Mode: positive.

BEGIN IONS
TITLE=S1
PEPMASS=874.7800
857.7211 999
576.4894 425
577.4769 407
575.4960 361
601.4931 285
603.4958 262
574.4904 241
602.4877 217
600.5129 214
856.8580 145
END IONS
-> Ion formula probably C55H102NO6+. What was isolated is the M+2 isotope of that ion. Elutes at 27.2 min.

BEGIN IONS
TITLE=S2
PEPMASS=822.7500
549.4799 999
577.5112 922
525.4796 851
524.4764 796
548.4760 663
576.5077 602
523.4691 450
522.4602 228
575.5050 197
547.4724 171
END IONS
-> Ion formula probably C51H100NO6+. This scan alone may not settle the call. Elutes at 27.2 min.

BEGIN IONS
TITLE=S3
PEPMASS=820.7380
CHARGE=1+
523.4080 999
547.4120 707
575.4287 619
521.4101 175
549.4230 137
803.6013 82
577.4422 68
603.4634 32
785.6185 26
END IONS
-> Composition C51H98NO6+; not identified further. This scan alone may not settle the call. Some main peaks are unassigned, so the spectrum may be mixed. Elutes at 27.2 min.

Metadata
Species: Homo sapiens
MS platform: LTQ Velos ETD
Material: blood plasma
Method: LC-MS/MS lipidomics, positive mode
Clinical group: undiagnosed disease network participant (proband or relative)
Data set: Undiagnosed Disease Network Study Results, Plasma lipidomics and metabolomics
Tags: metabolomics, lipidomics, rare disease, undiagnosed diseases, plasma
